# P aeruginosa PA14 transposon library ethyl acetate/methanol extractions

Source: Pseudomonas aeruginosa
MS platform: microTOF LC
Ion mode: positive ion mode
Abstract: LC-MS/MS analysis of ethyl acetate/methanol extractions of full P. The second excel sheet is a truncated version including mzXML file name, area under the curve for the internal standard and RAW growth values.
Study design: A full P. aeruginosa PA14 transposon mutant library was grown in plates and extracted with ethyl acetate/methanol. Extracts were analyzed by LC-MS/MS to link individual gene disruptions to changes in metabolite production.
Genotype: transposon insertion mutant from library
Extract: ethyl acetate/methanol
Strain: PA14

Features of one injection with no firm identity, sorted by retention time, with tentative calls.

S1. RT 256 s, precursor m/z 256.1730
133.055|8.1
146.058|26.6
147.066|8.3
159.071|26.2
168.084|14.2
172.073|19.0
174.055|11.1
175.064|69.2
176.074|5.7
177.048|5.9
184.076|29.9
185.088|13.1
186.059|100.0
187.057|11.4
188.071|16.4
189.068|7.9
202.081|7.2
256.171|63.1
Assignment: Reads as calcium adduct ion (CaC13H28O2+).

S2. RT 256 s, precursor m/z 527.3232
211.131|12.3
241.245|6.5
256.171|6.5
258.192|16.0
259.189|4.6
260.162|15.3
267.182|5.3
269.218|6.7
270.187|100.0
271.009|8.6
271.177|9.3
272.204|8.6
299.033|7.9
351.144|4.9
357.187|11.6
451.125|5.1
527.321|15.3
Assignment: Best ion formula, uncertain: C26H48NaO9+. This scan alone may not settle the call. Some main peaks are unassigned, so the spectrum may be mixed.

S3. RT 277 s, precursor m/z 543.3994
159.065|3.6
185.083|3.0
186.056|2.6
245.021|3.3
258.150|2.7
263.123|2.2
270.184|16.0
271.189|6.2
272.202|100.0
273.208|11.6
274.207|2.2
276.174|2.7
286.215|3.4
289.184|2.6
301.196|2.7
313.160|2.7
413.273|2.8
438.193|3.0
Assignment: Best ion formula, uncertain: C36H51N2O2+.
Peak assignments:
- 272.202 = C18H26NO+
- 270.184 = C18H24NO+

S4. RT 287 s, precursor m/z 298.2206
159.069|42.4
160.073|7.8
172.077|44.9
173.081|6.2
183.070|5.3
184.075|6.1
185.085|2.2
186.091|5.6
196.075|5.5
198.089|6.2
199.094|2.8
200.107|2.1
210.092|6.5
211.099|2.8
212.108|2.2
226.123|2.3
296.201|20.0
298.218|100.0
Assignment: Tentatively CCCCCCCCC=CCc1cc(=O)c2ccccc2[nH]1 or a related isomer (C20H27NO, [M+H]+).
Possible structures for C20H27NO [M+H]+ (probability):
- CCCCCCCCC=CCc1cc(=O)c2ccccc2[nH]1 0.50
- 2-[(E)-dec-1-enyl]-1-methylquinolin-4-one, CCCCCCCCC=Cc1cc(=O)c2ccccc2n1C 0.06
- 2-octyl-1-prop-1-enylquinolin-4-one, CC=Cn1c(CCCCCCCC)cc(=O)c2ccccc21 0.04
- something else 0.40
Peak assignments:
- 298.218 = precursor
- 226.123 = C15H16NO+ (C5H12 lost)
- 212.108 = C14H14NO+ (C6H14 lost)
- 200.107 = C13H14NO+ (C7H14 lost)
- 198.089 = C13H12NO+
- 186.091 = C12H12NO+
- 184.075 = C12H10NO+
- 172.077 = C11H10NO+

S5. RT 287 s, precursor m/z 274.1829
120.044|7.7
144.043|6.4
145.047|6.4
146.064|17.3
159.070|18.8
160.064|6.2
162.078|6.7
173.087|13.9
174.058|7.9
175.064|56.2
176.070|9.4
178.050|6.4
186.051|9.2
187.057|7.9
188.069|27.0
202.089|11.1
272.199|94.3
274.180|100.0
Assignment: Best ion formula, uncertain: C17H24NO2+.

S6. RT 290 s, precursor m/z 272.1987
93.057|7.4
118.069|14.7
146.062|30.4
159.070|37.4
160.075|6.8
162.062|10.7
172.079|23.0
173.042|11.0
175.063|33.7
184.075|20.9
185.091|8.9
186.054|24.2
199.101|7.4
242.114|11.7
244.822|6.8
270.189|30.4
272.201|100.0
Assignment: Reads as magnesium adduct ion (MgC13H27N3Na+). This scan alone may not settle the call.

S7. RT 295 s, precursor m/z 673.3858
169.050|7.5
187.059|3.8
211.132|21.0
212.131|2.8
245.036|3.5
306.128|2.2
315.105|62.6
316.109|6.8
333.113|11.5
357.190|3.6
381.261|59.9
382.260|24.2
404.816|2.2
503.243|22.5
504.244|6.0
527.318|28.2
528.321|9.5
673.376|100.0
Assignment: Tentatively Rha-Rha-C10-C10, CCCCCCCC(CC(=O)O)OC(=O)CC(CCCCCCC)OC1OC(C)C(O)C(O)C1OC1OC(C)C(O)C(O)C1O or a related isomer (C32H58O13, [M+Na]+). Likely class: Fatty Acyls.
Possible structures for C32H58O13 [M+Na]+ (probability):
- Rha-Rha-C10-C10, CCCCCCCC(CC(=O)O)OC(=O)CC(CCCCCCC)OC1OC(C)C(O)C(O)C1OC1OC(C)C(O)C(O)C1O 0.66
- CCCCCCCC(CC(=O)O)OC(=O)CC(CCCCCCC)OC1OC(C)C(O)C(OC2OC(C)C(O)C(O)C2O)C1O 0.06
- CCCCCCCC(CC(=O)O)OC(=O)CC(CCCCCCC)OC1(OC2OC(C)C(O)C(O)C2O)COC(C)C(O)C1O 0.05
- CCCCCC(C)C(CC(=O)O)OC(=O)CC(OC1OC(C)C(O)C(O)C1OC1OC(C)C(O)C(O)C1O)C(C)CCCCC 0.04
- something else 0.19
Peak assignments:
- 673.376 = precursor
- 527.318 = C26H48NaO9+
- 169.050 = C8H9O4+

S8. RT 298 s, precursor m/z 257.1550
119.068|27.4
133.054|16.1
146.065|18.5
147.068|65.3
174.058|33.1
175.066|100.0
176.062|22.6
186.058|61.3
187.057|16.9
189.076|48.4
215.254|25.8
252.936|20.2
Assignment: Best ion formula, uncertain: C17H21O2+. Another ion of the same compound would help confirm this. Some main peaks are unassigned, so the spectrum may be mixed.

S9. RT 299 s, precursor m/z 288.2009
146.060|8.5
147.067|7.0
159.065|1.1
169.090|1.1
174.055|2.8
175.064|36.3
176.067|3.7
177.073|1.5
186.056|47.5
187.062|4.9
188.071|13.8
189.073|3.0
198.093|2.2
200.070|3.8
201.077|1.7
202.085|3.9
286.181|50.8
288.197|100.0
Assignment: Reads as calcium adduct ion (CaC17H30N+).

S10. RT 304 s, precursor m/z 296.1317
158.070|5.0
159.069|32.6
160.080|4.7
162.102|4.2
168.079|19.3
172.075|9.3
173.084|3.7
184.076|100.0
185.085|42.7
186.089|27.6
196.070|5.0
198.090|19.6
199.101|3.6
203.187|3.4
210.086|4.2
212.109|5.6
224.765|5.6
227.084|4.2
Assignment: Reads as calcium adduct ion (CaC14H24O4+).

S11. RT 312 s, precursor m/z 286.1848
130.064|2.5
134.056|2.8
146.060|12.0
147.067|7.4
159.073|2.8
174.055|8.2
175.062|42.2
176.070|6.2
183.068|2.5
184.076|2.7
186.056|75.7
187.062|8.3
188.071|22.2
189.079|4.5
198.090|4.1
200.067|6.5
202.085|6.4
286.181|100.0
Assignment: Reads as calcium adduct ion (CaC17H28N+).

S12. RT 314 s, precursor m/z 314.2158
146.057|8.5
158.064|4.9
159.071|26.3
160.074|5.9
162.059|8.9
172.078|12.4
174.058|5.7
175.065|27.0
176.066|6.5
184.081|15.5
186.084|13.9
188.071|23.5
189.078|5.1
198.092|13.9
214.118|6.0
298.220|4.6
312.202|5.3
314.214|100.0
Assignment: Best ion formula, uncertain: C20H28NO2+. This scan alone may not settle the call.

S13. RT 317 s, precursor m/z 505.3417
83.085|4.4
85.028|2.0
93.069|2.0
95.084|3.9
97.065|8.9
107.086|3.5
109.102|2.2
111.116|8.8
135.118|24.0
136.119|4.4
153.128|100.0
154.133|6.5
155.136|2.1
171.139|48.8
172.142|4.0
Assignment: [M+H]+ of C26H48O9; probably Rha-C10-C10, CCCCCCCC(CC(=O)O)OC(=O)CC(CCCCCCC)OC1OC(C)C(O)C(O)C1O or a near isomer.
Possible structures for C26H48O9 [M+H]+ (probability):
- Rha-C10-C10, CCCCCCCC(CC(=O)O)OC(=O)CC(CCCCCCC)OC1OC(C)C(O)C(O)C1O 0.80
- something else 0.20
Peak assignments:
- 171.139 = C10H19O2+
- 153.128 = C10H17O+
- 135.118 = C10H15+
- 111.116 = C8H15+
- 97.065 = C6H9O+
- 83.085 = C6H11+

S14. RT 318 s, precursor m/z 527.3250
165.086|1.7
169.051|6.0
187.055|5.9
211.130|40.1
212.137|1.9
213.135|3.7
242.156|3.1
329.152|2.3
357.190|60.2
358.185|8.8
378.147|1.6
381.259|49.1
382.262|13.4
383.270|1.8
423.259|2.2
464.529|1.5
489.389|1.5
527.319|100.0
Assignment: [M+Na]+ of C26H48O9; probably Rha-C10-C10, CCCCCCCC(CC(=O)O)OC(=O)CC(CCCCCCC)OC1OC(C)C(O)C(O)C1O or a near isomer.
Possible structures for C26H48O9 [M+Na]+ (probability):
- Rha-C10-C10, CCCCCCCC(CC(=O)O)OC(=O)CC(CCCCCCC)OC1OC(C)C(O)C(O)C1O 0.80
- something else 0.20
Peak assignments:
- 527.319 = precursor
- 381.259 = C20H38NaO5+
- 211.130 = C10H20NaO3+
- 169.051 = C8H9O4+

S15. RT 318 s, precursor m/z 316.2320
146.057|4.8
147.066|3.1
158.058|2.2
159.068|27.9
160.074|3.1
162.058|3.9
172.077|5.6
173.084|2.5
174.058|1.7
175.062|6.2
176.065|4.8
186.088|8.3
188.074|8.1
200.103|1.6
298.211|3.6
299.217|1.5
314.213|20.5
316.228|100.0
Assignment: C20H30NO2+; most likely C20H29NO2 as [M+H]+. No structure assigned.

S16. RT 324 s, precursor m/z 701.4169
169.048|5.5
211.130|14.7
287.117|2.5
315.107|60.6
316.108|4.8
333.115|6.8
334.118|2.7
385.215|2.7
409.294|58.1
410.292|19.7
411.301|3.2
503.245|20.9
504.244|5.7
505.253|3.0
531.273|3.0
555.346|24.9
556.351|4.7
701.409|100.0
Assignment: Tentatively CCCCCCCCCC(CC(=O)O)OC(=O)CC(CCCCCCC)OC1OC(C)C(O)C(O)C1OC1OC(C)C(O)C(O)C1O or a related isomer (C34H62O13, [M+Na]+). Likely class: Fatty Acyls.
Possible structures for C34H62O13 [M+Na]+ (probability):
- CCCCCCCCCC(CC(=O)O)OC(=O)CC(CCCCCCC)OC1OC(C)C(O)C(O)C1OC1OC(C)C(O)C(O)C1O 0.38
- something else 0.62
Peak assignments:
- 701.409 = precursor
- 555.346 = C28H52NaO9+
- 531.273 = C24H44NaO11+
- 211.130 = C10H20NaO3+

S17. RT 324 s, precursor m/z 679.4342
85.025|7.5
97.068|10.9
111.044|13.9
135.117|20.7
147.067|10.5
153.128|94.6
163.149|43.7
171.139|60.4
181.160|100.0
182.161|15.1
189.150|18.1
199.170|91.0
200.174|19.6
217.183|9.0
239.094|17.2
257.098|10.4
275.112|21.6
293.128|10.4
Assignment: Tentatively CCCCCCCCCC(CC(=O)OC(CCCCCCC)CC(=O)O)OC1OC(C)C(O)C(O)C1OC1OC(C)C(O)C(O)C1O or a related isomer (C34H62O13, [M+H]+). Likely class: Fatty Acyls.
Possible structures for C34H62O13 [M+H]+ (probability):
- CCCCCCCCCC(CC(=O)OC(CCCCCCC)CC(=O)O)OC1OC(C)C(O)C(O)C1OC1OC(C)C(O)C(O)C1O 0.18
- CCCCCCCCCC(CC(=O)O)OC(=O)CC(CCCCCCC)OC1OC(C)C(O)C(O)C1OC1OC(C)C(O)C(O)C1O 0.14
- something else 0.68
Peak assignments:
- 275.112 = C12H19O7+
- 257.098 = C19H13O+
- 239.094 = C12H15O5+
- 199.170 = C12H23O2+
- 189.150 = C10H21O3+
- 181.160 = C12H21O+
- 171.139 = C10H19O2+
- 163.149 = C12H19+
- 153.128 = C10H17O+
- 135.117 = C10H15+
- 111.044 = C6H7O2+

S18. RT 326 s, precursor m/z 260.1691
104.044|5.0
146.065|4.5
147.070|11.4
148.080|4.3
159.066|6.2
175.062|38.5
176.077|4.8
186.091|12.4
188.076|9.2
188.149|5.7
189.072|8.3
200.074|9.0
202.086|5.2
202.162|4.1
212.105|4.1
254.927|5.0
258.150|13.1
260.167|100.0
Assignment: Reads as calcium adduct ion (CaC15H26N+). This scan alone may not settle the call.

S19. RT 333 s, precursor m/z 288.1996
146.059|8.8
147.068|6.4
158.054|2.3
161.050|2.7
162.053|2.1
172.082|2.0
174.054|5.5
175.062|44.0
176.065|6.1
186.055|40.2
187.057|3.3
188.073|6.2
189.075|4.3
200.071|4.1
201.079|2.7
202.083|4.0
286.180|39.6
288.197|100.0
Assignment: Reads as calcium adduct ion (CaC17H30N+).

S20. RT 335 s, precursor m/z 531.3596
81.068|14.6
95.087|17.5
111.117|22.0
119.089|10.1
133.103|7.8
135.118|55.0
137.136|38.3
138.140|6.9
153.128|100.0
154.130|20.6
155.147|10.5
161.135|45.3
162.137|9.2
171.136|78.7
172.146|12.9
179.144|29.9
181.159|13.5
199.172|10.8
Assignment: Best ion formula, uncertain: C28H51O9+. This scan alone may not settle the call.
Possible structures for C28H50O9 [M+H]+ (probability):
- CCCCC=CCCCC(CC(=O)OC(CCCCCCC)CC(=O)O)OC1OC(C)C(O)C(O)C1O 0.22
- CCCCCCC=CCC(CC(=O)OC(CCCCCCC)CC(=O)O)OC1OC(C)C(O)C(O)C1O 0.20
- something else 0.58
Peak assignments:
- 181.159 = C12H21O+
- 179.144 = C12H19O+
- 171.136 = C10H19O2+
- 153.128 = C10H17O+
- 135.118 = C10H15+
- 111.117 = C8H15+
- 95.087 = C7H11+
- 81.068 = C6H9+

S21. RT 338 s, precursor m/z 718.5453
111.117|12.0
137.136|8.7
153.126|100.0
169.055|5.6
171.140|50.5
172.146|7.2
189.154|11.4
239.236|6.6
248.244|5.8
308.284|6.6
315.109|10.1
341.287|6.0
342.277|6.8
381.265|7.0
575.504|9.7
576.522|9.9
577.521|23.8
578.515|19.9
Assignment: C39H77NO8P+; most likely C39H76NO8P as [M+H]+. No structure assigned. This scan alone may not settle the call.
Peak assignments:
- 578.515 = C36H68NO4+
- 577.521 = C37H69O4+
- 575.504 = C37H67O4+
- 381.265 = C22H37O5+
- 342.277 = C23H36NO+
- 341.287 = C24H37O+
- 239.236 = C16H31O+
- 171.140 = C10H19O2+
- 153.126 = C10H17O+
- 111.117 = C8H15+

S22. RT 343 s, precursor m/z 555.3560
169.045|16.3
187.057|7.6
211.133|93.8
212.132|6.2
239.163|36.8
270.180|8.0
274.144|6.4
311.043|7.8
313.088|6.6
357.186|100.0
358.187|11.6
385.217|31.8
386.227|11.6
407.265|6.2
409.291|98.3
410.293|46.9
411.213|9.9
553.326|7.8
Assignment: Tentatively CCCCCCCCCC(CC(=O)O)OC(=O)CC(CCCCCCC)OC1OC(C)C(O)C(O)C1O or a related isomer (C28H52O9, [M+Na]+).
Possible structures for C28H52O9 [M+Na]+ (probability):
- CCCCCCCCCC(CC(=O)O)OC(=O)CC(CCCCCCC)OC1OC(C)C(O)C(O)C1O 0.40
- CCCCCCCCCC(CC(=O)OC(CCCCCCC)CC(=O)O)OC1OC(C)C(O)C(O)C1O 0.15
- something else 0.45
Peak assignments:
- 409.291 = C22H42NaO5+
- 407.265 = C20H39O8+
- 385.217 = C18H34NaO7+
- 357.186 = C16H30NaO7+
- 313.088 = C12H18NaO8+
- 187.057 = C6H12NaO5+
- 169.045 = C6H10NaO4+

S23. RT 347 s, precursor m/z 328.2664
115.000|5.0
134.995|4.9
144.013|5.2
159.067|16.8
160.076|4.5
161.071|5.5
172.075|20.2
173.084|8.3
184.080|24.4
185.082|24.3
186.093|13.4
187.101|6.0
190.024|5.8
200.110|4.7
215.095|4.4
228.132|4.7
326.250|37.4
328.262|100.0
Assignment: The ion is C22H34NO+.

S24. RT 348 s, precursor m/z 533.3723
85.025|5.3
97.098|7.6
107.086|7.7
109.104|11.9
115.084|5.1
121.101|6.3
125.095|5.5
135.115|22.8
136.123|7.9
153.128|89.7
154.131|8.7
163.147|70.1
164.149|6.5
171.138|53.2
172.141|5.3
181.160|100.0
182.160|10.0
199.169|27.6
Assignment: Tentatively CCCCCCCCCC(CC(=O)OC(CCCCCCC)CC(=O)O)OC1OC(C)C(O)C(O)C1O or a related isomer (C28H52O9, [M+H]+).
Possible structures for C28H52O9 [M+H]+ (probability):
- CCCCCCCCCC(CC(=O)OC(CCCCCCC)CC(=O)O)OC1OC(C)C(O)C(O)C1O 0.26
- CCCCCCCCCC(CC(=O)O)OC(=O)CC(CCCCCCC)OC1OC(C)C(O)C(O)C1O 0.18
- something else 0.56
Peak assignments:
- 199.169 = C12H23O2+
- 181.160 = C12H21O+
- 171.138 = C10H19O2+
- 163.147 = C12H19+
- 153.128 = C10H17O+
- 135.115 = C10H15+
- 125.095 = C8H13O+
- 121.101 = C9H13+
- 107.086 = C8H11+

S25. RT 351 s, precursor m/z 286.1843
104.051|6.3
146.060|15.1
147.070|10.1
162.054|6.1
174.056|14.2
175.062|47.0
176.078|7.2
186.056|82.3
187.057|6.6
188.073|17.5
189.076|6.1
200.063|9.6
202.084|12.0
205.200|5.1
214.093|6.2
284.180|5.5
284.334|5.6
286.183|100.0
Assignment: Reads as calcium adduct ion (CaC17H28N+).
